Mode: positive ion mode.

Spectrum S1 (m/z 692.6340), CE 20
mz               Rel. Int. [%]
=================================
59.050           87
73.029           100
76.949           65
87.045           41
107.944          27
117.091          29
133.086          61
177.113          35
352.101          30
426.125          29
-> A weak lead: CE 20:3, C47H78O2, [M+NH4]+. A better scan would help confirm this. RT = 2.1 min.
Annotated peaks: m/z 59.050 C3H7O+ | m/z 73.029 C3H5O2+ | m/z 87.045 C4H7O2+ | m/z 117.091 C6H13O2+

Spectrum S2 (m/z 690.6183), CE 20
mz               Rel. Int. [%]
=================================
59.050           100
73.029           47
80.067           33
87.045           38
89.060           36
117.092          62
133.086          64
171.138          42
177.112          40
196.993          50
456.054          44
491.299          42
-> Tentative composition C47H80NO2+. RT = 2.1 min.
Ranked candidates for C47H76O2 [M+NH4]+: CCC=CCC=CCC=CCC=CCCCCCC(=O)OC1CCC2(C)C(=CCC3C2CCC2(C)C(C(C)CCC(C)C(C)C)CCC32)C1 (17%) | SE 29:1/18:4, CCC=CCC=CCC=CCC=CCCCCC(=O)OC1CCC2(C)C(=CCC3C2CCC2(C)C(C(C)CCC(CC)C(C)C)CCC32)C1 (8%) | none of these (75%)
Annotated peaks: m/z 59.050 C3H7O+ | m/z 73.029 C3H5O2+ | m/z 87.045 C4H7O2+ | m/z 117.092 C6H13O2+ | m/z 171.138 C10H19O2+

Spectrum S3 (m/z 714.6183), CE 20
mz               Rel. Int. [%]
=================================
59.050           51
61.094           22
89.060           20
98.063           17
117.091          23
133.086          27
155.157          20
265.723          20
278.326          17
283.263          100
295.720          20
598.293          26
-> Tentative composition C47H81NNaO2+. Another ion of the same compound would help confirm this. RT = 2.1 min.
Annotated peaks: m/z 59.050 C3H7O+ | m/z 117.091 C6H13O2+ | m/z 283.263 C18H35O2+

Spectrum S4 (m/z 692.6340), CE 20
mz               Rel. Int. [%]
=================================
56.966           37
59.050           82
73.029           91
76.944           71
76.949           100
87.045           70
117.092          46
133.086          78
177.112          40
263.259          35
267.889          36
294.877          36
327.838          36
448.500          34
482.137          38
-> Tentative composition C47H82NO2+. RT = 2.2 min

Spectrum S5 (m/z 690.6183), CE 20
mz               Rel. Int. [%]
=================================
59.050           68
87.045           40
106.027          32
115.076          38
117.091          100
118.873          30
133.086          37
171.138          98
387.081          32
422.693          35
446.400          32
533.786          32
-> Tentative composition C47H80NO2+. A better scan would help confirm this. RT = 2.2 min.
Annotated peaks: m/z 59.050 C3H7O+ | m/z 87.045 C4H7O2+ | m/z 115.076 C6H11O2+ | m/z 117.091 C6H13O2+ | m/z 171.138 C10H19O2+ | m/z 446.400 C29H52NO2+

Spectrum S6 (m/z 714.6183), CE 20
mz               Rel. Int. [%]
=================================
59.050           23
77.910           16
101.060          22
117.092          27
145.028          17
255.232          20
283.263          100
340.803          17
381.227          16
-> Tentative composition C47H81NNaO2+. Another ion of the same compound would help confirm this. RT = 2.2 min.
Annotated peaks: m/z 59.050 C3H7O+ | m/z 101.060 C5H9O2+ | m/z 117.092 C6H13O2+ | m/z 145.028 C9H5O2+ | m/z 255.232 C16H31O2+ | m/z 283.263 C18H35O2+

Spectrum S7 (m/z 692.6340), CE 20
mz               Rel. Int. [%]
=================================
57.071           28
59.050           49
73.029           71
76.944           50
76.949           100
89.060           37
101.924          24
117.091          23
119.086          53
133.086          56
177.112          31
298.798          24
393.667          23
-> Tentative composition C47H82NO2+. A better scan would help confirm this. RT = 2.2 min

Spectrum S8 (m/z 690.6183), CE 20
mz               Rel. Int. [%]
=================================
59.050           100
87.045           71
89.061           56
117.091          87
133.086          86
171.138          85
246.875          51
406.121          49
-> Tentative composition C47H80NO2+. RT = 2.2 min.
Ranked candidates for C47H76O2 [M+NH4]+: CCC=CCC=CCC=CCC=CCCCCCC(=O)OC1CCC2(C)C(=CCC3C2CCC2(C)C(C(C)CCC(C)C(C)C)CCC32)C1 (18%) | SE 29:1/18:4, CCC=CCC=CCC=CCC=CCCCCC(=O)OC1CCC2(C)C(=CCC3C2CCC2(C)C(C(C)CCC(CC)C(C)C)CCC32)C1 (8%) | none of these (74%)
Annotated peaks: m/z 59.050 C3H7O+ | m/z 87.045 C4H7O2+ | m/z 117.091 C6H13O2+ | m/z 171.138 C10H19O2+

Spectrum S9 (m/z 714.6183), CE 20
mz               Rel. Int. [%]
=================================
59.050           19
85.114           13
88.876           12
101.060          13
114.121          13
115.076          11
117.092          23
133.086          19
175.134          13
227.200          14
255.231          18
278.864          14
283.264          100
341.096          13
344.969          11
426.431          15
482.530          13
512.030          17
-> Tentative composition C47H81NNaO2+. Another ion of the same compound would help confirm this. RT = 2.2 min.
Annotated peaks: m/z 59.050 C3H7O+ | m/z 101.060 C5H9O2+ | m/z 115.076 C6H11O2+ | m/z 117.092 C6H13O2+ | m/z 227.200 C14H27O2+ | m/z 255.231 C16H31O2+ | m/z 283.264 C18H35O2+ | m/z 426.431 C27H56NO2+ | m/z 482.530 C32H68NO+

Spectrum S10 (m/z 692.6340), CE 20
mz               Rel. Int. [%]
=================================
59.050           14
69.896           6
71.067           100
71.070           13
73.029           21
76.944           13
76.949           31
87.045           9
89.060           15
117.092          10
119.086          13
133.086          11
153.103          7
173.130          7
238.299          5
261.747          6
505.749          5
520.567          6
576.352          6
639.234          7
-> Tentative composition C47H82NO2+. A better scan would help confirm this. RT = 2.2 min

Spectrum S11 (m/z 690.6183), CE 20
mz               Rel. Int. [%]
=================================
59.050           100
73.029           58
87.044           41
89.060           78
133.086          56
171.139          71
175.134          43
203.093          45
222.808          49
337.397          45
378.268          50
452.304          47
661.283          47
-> Tentative composition C47H80NO2+. A better scan would help confirm this. RT = 2.2 min.
Annotated peaks: m/z 59.050 C3H7O+ | m/z 73.029 C3H5O2+ | m/z 87.044 C4H7O2+ | m/z 171.139 C10H19O2+

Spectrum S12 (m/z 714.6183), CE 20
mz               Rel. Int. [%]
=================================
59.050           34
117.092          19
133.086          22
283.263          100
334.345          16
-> Tentative composition C47H81NNaO2+. Another ion of the same compound would help confirm this. RT = 2.2 min.
Annotated peaks: m/z 59.050 C3H7O+ | m/z 117.092 C6H13O2+ | m/z 283.263 C18H35O2+

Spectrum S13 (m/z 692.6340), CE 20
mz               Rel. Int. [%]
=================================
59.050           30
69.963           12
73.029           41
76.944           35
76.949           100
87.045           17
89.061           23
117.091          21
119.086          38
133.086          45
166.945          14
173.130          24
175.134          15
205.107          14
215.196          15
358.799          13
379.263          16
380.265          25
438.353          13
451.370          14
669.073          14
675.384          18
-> Tentative composition C47H82NO2+. RT = 2.2 min

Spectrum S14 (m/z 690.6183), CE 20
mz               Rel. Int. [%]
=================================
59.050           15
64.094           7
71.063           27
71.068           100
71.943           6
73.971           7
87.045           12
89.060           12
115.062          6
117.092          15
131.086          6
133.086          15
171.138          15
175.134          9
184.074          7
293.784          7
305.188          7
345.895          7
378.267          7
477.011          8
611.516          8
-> Tentative composition C47H80NO2+. A better scan would help confirm this. RT = 2.3 min

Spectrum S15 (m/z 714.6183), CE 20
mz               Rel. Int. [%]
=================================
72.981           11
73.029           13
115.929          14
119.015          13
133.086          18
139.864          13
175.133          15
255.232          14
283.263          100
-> Tentative composition C47H81NNaO2+. Another ion of the same compound would help confirm this. RT = 2.3 min.
Annotated peaks: m/z 73.029 C3H5O2+ | m/z 255.232 C16H31O2+ | m/z 283.263 C18H35O2+

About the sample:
Sample origin: Homo sapiens
Instrument: Thermo Q Exactive Plus Orbitrap
Sample metadata: material: adipose tissue; clinical group: lean; depot location: Subcutaneous
Project: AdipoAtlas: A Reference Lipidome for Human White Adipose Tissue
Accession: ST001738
